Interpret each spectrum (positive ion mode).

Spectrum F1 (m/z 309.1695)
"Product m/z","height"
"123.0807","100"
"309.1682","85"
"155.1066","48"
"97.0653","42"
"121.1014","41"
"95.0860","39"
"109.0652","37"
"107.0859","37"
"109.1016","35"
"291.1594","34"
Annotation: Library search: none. No formula scored well. Neutral losses: H2O to 291.1594. By mass alone: 109.1016 C8H13+, 109.0652 C7H9O+, 107.0859 C8H11+, 97.0653 C6H9O+, 95.0860 C7H11+. Retention time: 7.7 min.

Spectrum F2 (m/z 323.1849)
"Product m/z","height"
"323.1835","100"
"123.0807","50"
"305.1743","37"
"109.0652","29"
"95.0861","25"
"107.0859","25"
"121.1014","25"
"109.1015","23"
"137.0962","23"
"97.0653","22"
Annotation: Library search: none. No formula scored well. Neutral losses: H2O to 305.1743. By mass alone: 109.1015 C8H13+, 109.0652 C7H9O+, 107.0859 C8H11+, 97.0653 C6H9O+, 95.0861 C7H11+. Retention time: 7.7 min.

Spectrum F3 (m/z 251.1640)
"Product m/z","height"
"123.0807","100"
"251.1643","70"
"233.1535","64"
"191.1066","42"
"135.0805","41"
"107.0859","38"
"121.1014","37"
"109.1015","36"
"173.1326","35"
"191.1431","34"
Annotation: Ion C15H23O3+, likely [M+H]+ of C15H22O3; structure open. Retention time: 7.7 min.
Assigned peaks: m/z 107.0859 C8H11+ (loss of C7H12O3); m/z 109.1015 C8H13+ (loss of C7H10O3); m/z 173.1326 C13H17+ (loss of C2H6O3); m/z 191.1066 C12H15O2+ (loss of C3H8O); m/z 191.1431 C13H19O+ (loss of C2H4O2); m/z 233.1535 C15H21O2+ (loss of H2O); m/z 251.1643 C15H23O3+ (precursor)

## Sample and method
Source given for the study: environmental samples
MS platform: Q Exactive
This injection: method: positive mode; material: seawater dissolved organic matter; extract: PPL solid-phase extraction
Project: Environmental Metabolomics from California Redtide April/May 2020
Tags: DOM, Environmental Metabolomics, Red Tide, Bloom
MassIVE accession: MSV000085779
